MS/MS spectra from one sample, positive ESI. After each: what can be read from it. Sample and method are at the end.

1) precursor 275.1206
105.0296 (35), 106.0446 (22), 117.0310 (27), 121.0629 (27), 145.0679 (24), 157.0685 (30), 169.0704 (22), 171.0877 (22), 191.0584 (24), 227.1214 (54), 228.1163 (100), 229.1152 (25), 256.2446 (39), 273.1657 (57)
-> Losses from the precursor: CH2O2 to 229.1152. Observed at 2.9 min.

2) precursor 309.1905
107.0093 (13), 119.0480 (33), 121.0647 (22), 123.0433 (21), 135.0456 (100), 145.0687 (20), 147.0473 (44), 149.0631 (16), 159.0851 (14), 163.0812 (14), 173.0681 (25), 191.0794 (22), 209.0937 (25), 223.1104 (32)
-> Unknown. Observed at 3.2 min.

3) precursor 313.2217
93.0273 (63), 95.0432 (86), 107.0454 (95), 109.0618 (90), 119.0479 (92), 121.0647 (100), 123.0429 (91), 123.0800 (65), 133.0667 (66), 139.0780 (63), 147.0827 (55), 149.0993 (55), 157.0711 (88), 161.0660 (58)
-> No annotation. Observed at 3.3 min.

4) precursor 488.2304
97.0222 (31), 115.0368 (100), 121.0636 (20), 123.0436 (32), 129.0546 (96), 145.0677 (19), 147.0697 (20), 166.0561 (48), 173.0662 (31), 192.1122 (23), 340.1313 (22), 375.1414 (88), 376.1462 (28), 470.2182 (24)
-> Losses from the precursor: H2O to 470.2182. By mass alone: 129.0546 C6H9O3+, 123.0436 C7H7O2+. Observed at 3.3 min.

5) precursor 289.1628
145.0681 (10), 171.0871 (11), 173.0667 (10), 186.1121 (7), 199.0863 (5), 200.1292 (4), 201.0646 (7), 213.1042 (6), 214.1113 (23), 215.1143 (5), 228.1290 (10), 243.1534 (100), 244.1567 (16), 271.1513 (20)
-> Losses from the precursor: H2O to 271.1513. By mass alone: 171.0871 C6H11N4O2+. Observed at 3.3 min.

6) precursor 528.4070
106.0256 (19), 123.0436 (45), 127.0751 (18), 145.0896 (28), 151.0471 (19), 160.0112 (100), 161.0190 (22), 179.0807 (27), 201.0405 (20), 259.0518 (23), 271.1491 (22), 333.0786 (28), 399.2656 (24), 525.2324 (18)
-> By mass alone: 127.0751 C7H11O2+, 123.0436 C7H7O2+. Observed at 3.3 min.

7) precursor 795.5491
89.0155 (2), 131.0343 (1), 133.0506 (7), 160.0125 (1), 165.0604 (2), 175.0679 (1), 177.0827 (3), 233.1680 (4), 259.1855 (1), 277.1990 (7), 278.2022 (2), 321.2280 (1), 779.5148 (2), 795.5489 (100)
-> By mass alone: 133.0506 C6H5N4+, 131.0343 C5H7O4+. Observed at 3.4 min.

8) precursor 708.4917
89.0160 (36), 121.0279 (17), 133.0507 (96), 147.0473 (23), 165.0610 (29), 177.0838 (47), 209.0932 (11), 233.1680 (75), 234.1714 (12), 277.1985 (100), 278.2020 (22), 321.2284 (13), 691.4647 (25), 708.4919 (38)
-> Losses from the precursor: NH3 to 691.4647. By mass alone: 133.0507 C6H5N4+, 121.0279 C7H5O2+. Observed at 3.5 min.

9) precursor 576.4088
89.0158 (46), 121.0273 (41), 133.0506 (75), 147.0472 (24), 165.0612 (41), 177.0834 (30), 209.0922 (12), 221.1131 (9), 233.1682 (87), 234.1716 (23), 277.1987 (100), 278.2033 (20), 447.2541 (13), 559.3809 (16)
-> Losses from the precursor: NH3 to 559.3809. By mass alone: 133.0506 C6H5N4+. Observed at 3.5 min.

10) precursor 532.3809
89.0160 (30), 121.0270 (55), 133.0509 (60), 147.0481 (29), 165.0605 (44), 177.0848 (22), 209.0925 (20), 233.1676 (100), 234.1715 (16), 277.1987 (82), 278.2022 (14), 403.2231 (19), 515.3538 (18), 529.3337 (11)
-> Losses from the precursor: NH3 to 515.3538. By mass alone: 133.0509 C6H5N4+. Observed at 3.5 min.

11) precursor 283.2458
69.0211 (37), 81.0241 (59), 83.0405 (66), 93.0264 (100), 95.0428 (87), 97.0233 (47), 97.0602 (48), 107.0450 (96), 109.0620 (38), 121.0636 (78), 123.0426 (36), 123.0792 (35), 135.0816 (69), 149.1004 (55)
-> Unknown. Observed at 3.6 min.

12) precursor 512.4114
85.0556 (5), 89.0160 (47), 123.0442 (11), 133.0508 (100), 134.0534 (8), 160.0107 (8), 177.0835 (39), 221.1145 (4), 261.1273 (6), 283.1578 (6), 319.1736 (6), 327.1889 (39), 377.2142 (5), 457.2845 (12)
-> By mass alone: 133.0508 C6H5N4+, 123.0442 C7H7O2+. Observed at 3.6 min.

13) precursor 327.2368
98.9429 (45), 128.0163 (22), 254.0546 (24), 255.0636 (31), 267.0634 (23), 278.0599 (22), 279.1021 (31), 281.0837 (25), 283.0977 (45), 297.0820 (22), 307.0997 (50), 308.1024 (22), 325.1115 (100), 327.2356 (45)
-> Unknown. Observed at 3.6 min.

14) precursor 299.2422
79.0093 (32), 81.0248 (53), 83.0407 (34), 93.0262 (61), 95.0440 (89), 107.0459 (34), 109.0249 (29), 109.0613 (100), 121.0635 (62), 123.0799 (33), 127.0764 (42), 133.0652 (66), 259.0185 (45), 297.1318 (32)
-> No confident match or formula. Observed at 3.6 min.

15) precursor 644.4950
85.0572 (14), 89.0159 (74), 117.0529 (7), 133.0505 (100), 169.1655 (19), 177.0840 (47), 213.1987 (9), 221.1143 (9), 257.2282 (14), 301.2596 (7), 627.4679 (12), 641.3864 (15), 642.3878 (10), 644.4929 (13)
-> Losses from the precursor: NH3 to 627.4679. By mass alone: 133.0505 C6H5N4+. Observed at 3.7 min.

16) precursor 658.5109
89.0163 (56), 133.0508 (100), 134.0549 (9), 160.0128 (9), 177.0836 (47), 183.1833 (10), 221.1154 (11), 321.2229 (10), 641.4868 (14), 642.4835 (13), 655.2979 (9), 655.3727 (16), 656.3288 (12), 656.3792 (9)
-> Ion formula probably C33H72NO11+. This spectrum alone may not be enough to confirm it. Observed at 3.7 min.

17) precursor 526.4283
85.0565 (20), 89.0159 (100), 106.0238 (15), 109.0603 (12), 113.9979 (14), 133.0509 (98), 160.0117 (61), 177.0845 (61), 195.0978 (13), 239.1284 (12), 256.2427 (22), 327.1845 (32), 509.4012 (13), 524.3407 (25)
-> Losses from the precursor: NH3 to 509.4012. By mass alone: 133.0509 C6H5N4+. Observed at 3.8 min.

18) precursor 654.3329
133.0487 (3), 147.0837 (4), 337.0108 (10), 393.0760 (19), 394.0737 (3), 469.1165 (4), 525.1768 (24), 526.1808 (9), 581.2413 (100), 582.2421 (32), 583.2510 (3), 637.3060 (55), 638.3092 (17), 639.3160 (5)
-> Losses from the precursor: NH3 to 637.3060. Ion formula probably C33H54NO8P2+. This spectrum alone may not be enough to confirm it. Estimated probability 0.69. Observed at 3.9 min.
Possible structures for C33H50O8P2 [M+NH4]+ (probability): CC(C)(C)c1ccc(OP2(=O)OCC3(CO2)COP(=O)(Oc2ccc(C(C)(C)C)cc2C(C)(C)C)OC3)c(C(C)(C)C)c1 (0.34) | something else (0.66)

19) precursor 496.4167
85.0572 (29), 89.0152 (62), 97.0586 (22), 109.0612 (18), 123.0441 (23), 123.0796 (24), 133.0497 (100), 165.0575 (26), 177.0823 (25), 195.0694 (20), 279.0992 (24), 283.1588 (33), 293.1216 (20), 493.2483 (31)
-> By mass alone: 133.0497 C5H9O4+, 123.0441 C7H7O2+. Observed at 4.0 min.

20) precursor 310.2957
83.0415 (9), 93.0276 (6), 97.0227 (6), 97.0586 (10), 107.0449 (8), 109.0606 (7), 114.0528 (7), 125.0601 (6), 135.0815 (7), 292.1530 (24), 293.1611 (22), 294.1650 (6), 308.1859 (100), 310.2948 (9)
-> No annotation. Observed at 4.1 min.

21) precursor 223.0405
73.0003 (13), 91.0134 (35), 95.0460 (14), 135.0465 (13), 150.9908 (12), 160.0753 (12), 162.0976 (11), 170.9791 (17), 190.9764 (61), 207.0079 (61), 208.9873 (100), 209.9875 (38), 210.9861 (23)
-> Probably not a sample metabolite as such: iron adduct ion, FeC7H18NOCl+. Estimated probability 0.59. Observed at 4.2 min.

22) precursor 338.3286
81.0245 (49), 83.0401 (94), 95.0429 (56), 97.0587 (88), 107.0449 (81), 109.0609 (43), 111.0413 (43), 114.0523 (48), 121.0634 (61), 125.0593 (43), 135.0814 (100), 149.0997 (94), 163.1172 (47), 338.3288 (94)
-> By mass alone: 125.0593 C7H9O2+. Observed at 4.4 min.

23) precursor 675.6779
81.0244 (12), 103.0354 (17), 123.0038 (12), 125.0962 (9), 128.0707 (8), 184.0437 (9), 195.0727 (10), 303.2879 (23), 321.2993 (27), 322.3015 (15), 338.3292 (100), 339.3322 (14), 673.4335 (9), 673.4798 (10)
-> By mass alone: 128.0707 C6H10NO2+, 125.0962 C8H13O+. Observed at 4.4 min.

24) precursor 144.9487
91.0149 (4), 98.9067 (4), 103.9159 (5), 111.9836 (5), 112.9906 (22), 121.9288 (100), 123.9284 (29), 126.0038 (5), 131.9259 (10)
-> Likely inorganic or metal-containing ion. Estimated probability 0.80. Observed at 4.7 min.

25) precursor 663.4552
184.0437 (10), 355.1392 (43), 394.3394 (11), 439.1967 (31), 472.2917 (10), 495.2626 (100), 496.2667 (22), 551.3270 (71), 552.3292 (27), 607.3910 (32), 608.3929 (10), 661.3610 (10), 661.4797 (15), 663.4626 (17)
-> Losses from the precursor: C4H8 to 607.3910. Assigned ions: 607.3910 C38H56O4P+, 551.3270 C34H48O4P+. Composition C42H64O4P+; not identified further. Observed at 4.9 min.

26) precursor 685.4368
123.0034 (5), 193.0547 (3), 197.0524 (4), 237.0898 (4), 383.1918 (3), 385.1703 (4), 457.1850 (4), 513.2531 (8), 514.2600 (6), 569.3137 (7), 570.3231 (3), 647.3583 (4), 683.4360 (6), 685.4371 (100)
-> Composition C42H63NaO4P+; not identified further. This ion alone may not settle the call. Observed at 5.6 min.

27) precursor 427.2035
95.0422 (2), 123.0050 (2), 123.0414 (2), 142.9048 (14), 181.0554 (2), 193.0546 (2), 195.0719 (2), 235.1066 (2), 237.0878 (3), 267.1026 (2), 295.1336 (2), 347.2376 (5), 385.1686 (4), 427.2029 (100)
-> Losses from the precursor: HPO3 to 347.2376. Observed at 5.7 min.

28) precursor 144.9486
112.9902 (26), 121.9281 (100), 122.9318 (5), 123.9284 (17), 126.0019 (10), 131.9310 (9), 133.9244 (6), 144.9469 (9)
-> Likely inorganic or metal-containing ion. Estimated probability 0.80. Observed at 5.8 min.

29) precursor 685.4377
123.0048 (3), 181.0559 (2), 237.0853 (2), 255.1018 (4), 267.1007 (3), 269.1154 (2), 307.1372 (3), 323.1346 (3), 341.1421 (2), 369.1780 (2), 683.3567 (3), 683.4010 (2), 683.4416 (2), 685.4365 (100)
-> Composition C42H63NaO4P+; not identified further. This ion alone may not settle the call. Observed at 6.2 min.

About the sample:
Organism: Pseudo-nitzschia multistriata
Acquired on: impact HD
Material: culture supernatant (exometabolome)
Extract: methanol; C18 solid phase extraction
Dataset: Pseudo-nitzschia multistriata
